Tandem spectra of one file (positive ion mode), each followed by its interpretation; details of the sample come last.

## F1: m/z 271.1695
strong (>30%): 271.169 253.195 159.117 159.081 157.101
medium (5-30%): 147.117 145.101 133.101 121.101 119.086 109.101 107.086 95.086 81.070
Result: Ion formula C18H23O2+; adduct and structure open. A better scan would help confirm this. Retention 6.5 min.
Assigned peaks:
  81.070 C6H9+
  95.086 C7H11+
  107.086 C8H11+
  109.101 C8H13+
  119.086 C9H11+
  145.101 C11H13+
  157.101 C12H13+
  159.081 C11H11O+
  159.117 C12H15+
  271.169 C18H23O2+ (precursor)

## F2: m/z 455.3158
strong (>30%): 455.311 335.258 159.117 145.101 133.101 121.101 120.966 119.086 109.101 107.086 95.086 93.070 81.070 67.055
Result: Low-mass fragments fit 159.117 C12H15+, 145.101 C11H13+, 119.086 C9H11+, 109.101 C8H13+, 107.086 C8H11+, 95.086 C7H11+, 93.070 C7H9+, 81.070 C6H9+, 67.055 C5H7+. No confident formula. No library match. Retention 5.7 min.

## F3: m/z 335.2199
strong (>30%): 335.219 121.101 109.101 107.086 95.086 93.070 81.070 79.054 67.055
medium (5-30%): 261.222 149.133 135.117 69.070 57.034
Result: Likely formula C18H32O4 ([M+Na]+, ion C18H32NaO4+). Retention 6.9 min.
Assigned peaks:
  57.034 C3H5O+
  67.055 C5H7+
  69.070 C5H9+
  79.054 C6H7+
  81.070 C6H9+
  93.070 C7H9+
  95.086 C7H11+
  107.086 C8H11+
  109.101 C8H13+
  149.133 C11H17+
  261.222 C18H29O+ (H3NaO3 lost)
  335.219 C18H32NaO4+ (precursor)

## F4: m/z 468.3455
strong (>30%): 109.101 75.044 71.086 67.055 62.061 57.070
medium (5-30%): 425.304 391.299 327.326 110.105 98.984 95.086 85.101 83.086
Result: Tentatively the lipid LPE O-18:0 (C23H50NO6P, [M+H]+). A better scan would help confirm this. Retention 7.0 min.
Assigned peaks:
  57.070 C4H9+
  62.061 C2H8NO+
  67.055 C5H7+
  71.086 C5H11+
  75.044 C3H7O2+
  83.086 C6H11+
  85.101 C6H13+
  95.086 C7H11+
  98.984 H4O4P+
  109.101 C8H13+
  327.326 C21H43O2+
  425.304 C21H46O6P+ (C2H5N lost)

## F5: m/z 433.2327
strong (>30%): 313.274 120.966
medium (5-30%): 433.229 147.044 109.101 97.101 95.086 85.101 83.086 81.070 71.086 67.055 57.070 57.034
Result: Ion formula C19H39NaO7P+; adduct and structure open. Retention 6.5 min.

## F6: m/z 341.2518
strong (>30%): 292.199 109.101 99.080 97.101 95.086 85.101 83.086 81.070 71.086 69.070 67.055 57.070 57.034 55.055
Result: Likely formula C19H30O4 ([M+NH4]+, ion C19H34NO4+). The selected precursor is its M+1 isotope peak. Retention 6.7 min.

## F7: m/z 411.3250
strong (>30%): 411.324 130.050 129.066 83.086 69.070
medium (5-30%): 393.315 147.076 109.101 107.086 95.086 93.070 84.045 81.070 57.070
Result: Ion formula C28H43O2+; adduct and structure open. A better scan would help confirm this. Retention 6.9 min.
Assigned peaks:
  57.070 C4H9+
  69.070 C5H9+
  81.070 C6H9+
  83.086 C6H11+
  93.070 C7H9+
  95.086 C7H11+
  107.086 C8H11+
  109.101 C8H13+
  393.315 C28H41O+ (H2O lost)
  411.324 C28H43O2+ (precursor)

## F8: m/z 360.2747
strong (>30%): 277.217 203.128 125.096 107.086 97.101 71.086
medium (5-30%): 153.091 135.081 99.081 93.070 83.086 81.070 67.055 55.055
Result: Likely formula C19H34O5 ([M+NH4]+, ion C19H38NO5+). Retention 6.8 min.
Assigned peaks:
  55.055 C4H7+
  67.055 C5H7+
  71.086 C5H11+
  81.070 C6H9+
  83.086 C6H11+
  93.070 C7H9+
  97.101 C7H13+
  99.081 C6H11O+
  107.086 C8H11+
  125.096 C8H13O+
  135.081 C9H11O+
  153.091 C9H13O2+
  203.128 C10H19O4+
  277.217 C18H29O2+ (CH9NO3 lost)
Structure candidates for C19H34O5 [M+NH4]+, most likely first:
  10-nonanoyloxy-10-oxodecanoic acid, CCCCCCCCC(=O)OC(=O)CCCCCCCCC(=O)O (8%)
  9-decanoyloxy-9-oxononanoic acid, CCCCCCCCCC(=O)OC(=O)CCCCCCCC(=O)O (4%)
  none of these (88%)

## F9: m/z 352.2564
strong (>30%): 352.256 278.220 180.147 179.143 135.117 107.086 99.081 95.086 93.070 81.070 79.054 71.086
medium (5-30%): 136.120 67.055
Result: Ion formula C21H35O4+; adduct and structure open. The selected precursor is its M+1 isotope peak. Retention 6.0 min.

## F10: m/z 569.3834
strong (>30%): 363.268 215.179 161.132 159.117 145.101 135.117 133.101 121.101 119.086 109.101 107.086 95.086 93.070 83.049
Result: Tentative composition C35H53O6+. Retention 6.6 min.
Assigned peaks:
  83.049 C5H7O+
  93.070 C7H9+
  95.086 C7H11+
  107.086 C8H11+
  109.101 C8H13+
  119.086 C9H11+
  145.101 C11H13+
  159.117 C12H15+
  161.132 C12H17+
  215.179 C16H23+
  363.268 C26H35O+

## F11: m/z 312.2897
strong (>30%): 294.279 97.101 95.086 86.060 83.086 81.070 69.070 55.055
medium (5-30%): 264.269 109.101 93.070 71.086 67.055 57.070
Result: Tentatively the lipid SPB 19:2;O2 (C19H37NO2, [M+H]+). Retention 6.1 min.
Assigned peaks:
  55.055 C4H7+
  57.070 C4H9+
  67.055 C5H7+
  69.070 C5H9+
  71.086 C5H11+
  81.070 C6H9+
  83.086 C6H11+
  86.060 C4H8NO+
  93.070 C7H9+
  95.086 C7H11+
  97.101 C7H13+
  109.101 C8H13+
  264.269 C18H34N+ (CH4O2 lost)
  294.279 C19H36NO+ (H2O lost)

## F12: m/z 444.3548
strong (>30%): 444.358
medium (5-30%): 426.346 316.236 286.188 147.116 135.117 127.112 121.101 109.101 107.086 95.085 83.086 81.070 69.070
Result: Low-mass fragments fit 127.112 C8H15O+, 109.101 C8H13+, 107.086 C8H11+, 95.085 C7H11+, 83.086 C6H11+, 81.070 C6H9+, 69.070 C5H9+. No confident formula. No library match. Retention 7.3 min.

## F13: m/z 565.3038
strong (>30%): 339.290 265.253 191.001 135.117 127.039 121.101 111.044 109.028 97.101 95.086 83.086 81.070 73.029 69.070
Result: Tentative formulas, best first: C27H49O10S+ 0.67. If right, neutral C27H48O10S, [M+H]+. Assuming C27H49O10S+: peaks explained: 339.290 C21H39O3+, 265.253 C18H33O+, 191.001 C6H7O5S+, 127.039 C6H7O3+, 111.044 C6H7O2+, 109.028 C6H5O2+, 97.101 C7H13+, 95.086 C7H11+, 83.086 C6H11+, 81.070 C6H9+, 73.029 C3H5O2+, 69.070 C5H9+. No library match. Retention 6.1 min.

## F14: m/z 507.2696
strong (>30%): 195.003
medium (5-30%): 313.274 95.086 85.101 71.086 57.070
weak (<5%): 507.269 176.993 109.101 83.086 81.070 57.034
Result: Probably LPG 16:0, C22H45O9P, as [M+Na]+. Retention 6.0 min.
Assigned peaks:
  57.070 C4H9+
  71.086 C5H11+
  81.070 C6H9+
  85.101 C6H13+
  95.086 C7H11+
  176.993 C3H7NaO5P+
  195.003 C3H9NaO6P+
  313.274 C19H37O3+
  507.269 C22H45NaO9P+ (precursor)

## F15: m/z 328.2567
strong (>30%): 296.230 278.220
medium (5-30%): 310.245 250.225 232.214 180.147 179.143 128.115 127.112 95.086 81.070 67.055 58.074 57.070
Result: Mass differences fit H2O to 310.245, CH4O to 296.230. Low-mass fragments fit 127.112 C8H15O+, 95.086 C7H11+, 81.070 C6H9+, 67.055 C5H7+, 57.070 C4H9+. No confident formula. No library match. Retention 7.0 min.

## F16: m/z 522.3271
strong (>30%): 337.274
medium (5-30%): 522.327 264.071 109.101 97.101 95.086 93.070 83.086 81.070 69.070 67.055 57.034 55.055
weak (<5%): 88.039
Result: Tentative composition C25H48NO10+. Retention 5.8 min.
Assigned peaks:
  55.055 C4H7+
  57.034 C3H5O+
  67.055 C5H7+
  69.070 C5H9+
  81.070 C6H9+
  83.086 C6H11+
  88.039 C3H6NO2+
  93.070 C7H9+
  95.086 C7H11+
  97.101 C7H13+
  109.101 C8H13+
  264.071 C9H14NO8+
  337.274 C21H37O3+
  522.327 C25H48NO10+ (precursor)

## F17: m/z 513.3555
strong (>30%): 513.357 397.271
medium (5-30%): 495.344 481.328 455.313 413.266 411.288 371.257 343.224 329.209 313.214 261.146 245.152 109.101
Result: Tentative composition C30H50NaO5+. Retention 7.1 min.
Assigned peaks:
  109.101 C8H13+
  245.152 C14H22NaO2+
  261.146 C14H22NaO3+
  313.214 C19H30NaO2+
  329.209 C19H30NaO3+
  343.224 C20H32NaO3+
  371.257 C24H35O3+
  397.271 C24H38NaO3+
  411.288 C25H40NaO3+
  413.266 C24H38NaO4+
  455.313 C27H44NaO4+ (C3H6O lost)
  481.328 C29H46NaO4+ (CH4O lost)
  495.344 C30H48NaO4+ (H2O lost)
  513.357 C30H50NaO5+ (precursor)

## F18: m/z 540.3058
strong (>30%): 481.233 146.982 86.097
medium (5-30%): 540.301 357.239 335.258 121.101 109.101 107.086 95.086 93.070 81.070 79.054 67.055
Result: Tentatively the lipid LPC 18:3 (C26H48NO7P, [M+Na]+). Retention 5.7 min.
Assigned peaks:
  67.055 C5H7+
  79.054 C6H7+
  81.070 C6H9+
  86.097 C5H12N+
  93.070 C7H9+
  95.086 C7H11+
  107.086 C8H11+
  109.101 C8H13+
  146.982 C2H5NaO4P+
  335.258 C21H35O3+
  481.233 C23H39NaO7P+ (C3H9N lost)
  540.301 C26H48NNaO7P+ (precursor)

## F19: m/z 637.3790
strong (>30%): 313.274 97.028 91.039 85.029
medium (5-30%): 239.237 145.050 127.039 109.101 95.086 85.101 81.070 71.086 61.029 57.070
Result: Tentative composition C31H57O13+. Retention 6.1 min.
Assigned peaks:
  57.070 C4H9+
  61.029 C2H5O2+
  71.086 C5H11+
  81.070 C6H9+
  85.029 C4H5O2+
  85.101 C6H13+
  91.039 C3H7O3+
  95.086 C7H11+
  97.028 C5H5O2+
  109.101 C8H13+
  127.039 C6H7O3+
  145.050 C6H9O4+
  239.237 C16H31O+
  313.274 C19H37O3+

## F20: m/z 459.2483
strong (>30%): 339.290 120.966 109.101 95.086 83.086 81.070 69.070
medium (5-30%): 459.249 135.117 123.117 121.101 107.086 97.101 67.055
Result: Ion formula C21H41NaO7P+; adduct and structure open. Class: Glycerophospholipids. A better scan would help confirm this. Retention 6.8 min.
Assigned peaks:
  67.055 C5H7+
  69.070 C5H9+
  81.070 C6H9+
  83.086 C6H11+
  95.086 C7H11+
  97.101 C7H13+
  107.086 C8H11+
  109.101 C8H13+
  123.117 C9H15+
  459.249 C21H41NaO7P+ (precursor)

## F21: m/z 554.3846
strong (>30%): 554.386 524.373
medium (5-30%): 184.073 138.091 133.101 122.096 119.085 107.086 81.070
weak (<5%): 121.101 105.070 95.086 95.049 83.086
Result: Tentative composition C34H52NO5+. Retention 6.8 min.
Assigned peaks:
  81.070 C6H9+
  83.086 C6H11+
  95.086 C7H11+
  107.086 C8H11+
  119.085 C9H11+
  122.096 C8H12N+
  138.091 C8H12NO+
  184.073 C9H12O4+•
  524.373 C33H50NO4+ (CH2O lost)
  554.386 C34H52NO5+ (precursor)

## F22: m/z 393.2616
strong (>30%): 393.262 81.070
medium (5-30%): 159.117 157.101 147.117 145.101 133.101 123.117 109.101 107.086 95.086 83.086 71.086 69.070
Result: Tentative composition C21H38NaO5+. Another ion of the same compound would help confirm this. Retention 7.3 min.
Assigned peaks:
  69.070 C5H9+
  71.086 C5H11+
  81.070 C6H9+
  83.086 C6H11+
  95.086 C7H11+
  107.086 C8H11+
  109.101 C8H13+
  123.117 C9H15+
  145.101 C11H13+
  157.101 C12H13+
  159.117 C12H15+
  393.262 C21H38NaO5+ (precursor)

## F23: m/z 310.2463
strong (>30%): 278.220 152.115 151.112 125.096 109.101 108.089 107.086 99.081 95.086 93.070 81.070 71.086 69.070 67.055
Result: Ion formula C19H33O3+; adduct and structure open. The selected precursor is its M+1 isotope peak. Retention 5.9 min.

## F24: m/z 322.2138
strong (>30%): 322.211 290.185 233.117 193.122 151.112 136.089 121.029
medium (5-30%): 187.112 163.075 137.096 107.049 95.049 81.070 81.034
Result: Low-mass fragments fit 151.112 C10H15O+, 137.096 C9H13O+, 107.049 C7H7O+, 95.049 C6H7O+, 81.070 C6H9+, 81.034 C5H5O+. Tentative formulas, best first: C15H33NO4P+ 0.10. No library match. Retention 5.8 min.

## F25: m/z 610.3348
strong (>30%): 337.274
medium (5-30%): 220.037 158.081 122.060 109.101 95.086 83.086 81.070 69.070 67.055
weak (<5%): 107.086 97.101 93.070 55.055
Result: Low-mass fragments fit 158.081 C7H12NO3+, 122.060 C7H8NO+, 109.101 C8H13+, 95.086 C7H11+, 83.086 C6H11+, 81.070 C6H9+, 69.070 C5H9+, 67.055 C5H7+. Tentative formulas, best first: C28H53NO11P+ 0.20. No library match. Retention 5.9 min.

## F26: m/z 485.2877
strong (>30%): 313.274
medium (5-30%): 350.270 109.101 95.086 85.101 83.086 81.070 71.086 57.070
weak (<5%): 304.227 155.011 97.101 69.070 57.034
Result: Tentatively the lipid LPG 16:0 (C22H45O9P, [M+H]+). Retention 6.0 min.
Assigned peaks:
  57.034 C3H5O+
  57.070 C4H9+
  69.070 C5H9+
  71.086 C5H11+
  81.070 C6H9+
  83.086 C6H11+
  85.101 C6H13+
  95.086 C7H11+
  109.101 C8H13+
  313.274 C19H37O3+

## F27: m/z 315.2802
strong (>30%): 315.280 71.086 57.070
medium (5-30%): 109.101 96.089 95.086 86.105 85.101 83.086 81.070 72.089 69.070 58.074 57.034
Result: Low-mass fragments fit 109.101 C8H13+, 95.086 C7H11+, 85.101 C6H13+, 83.086 C6H11+, 81.070 C6H9+, 71.086 C5H11+, 69.070 C5H9+, 57.070 C4H9+, 57.034 C3H5O+. Tentative formulas, best first: C21H35N2+ 0.18. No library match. Retention 6.0 min.

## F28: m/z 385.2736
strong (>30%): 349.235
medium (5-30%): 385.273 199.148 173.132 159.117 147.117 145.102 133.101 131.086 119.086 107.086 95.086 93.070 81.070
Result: Ion formula C25H37O3+; adduct and structure open. Retention 6.3 min.
Assigned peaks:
  81.070 C6H9+
  93.070 C7H9+
  95.086 C7H11+
  107.086 C8H11+
  119.086 C9H11+
  131.086 C10H11+
  145.102 C11H13+
  159.117 C12H15+
  173.132 C13H17+
  199.148 C15H19+
  385.273 C25H37O3+ (precursor)

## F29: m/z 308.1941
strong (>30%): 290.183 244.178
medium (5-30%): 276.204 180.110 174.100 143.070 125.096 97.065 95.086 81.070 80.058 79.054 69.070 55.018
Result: Ion formula C18H27O4+; adduct and structure open. The selected precursor is its M+1 isotope peak. Retention 6.3 min.

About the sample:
Source given for the study: environmental samples
Instrument: Q Exactive
Sample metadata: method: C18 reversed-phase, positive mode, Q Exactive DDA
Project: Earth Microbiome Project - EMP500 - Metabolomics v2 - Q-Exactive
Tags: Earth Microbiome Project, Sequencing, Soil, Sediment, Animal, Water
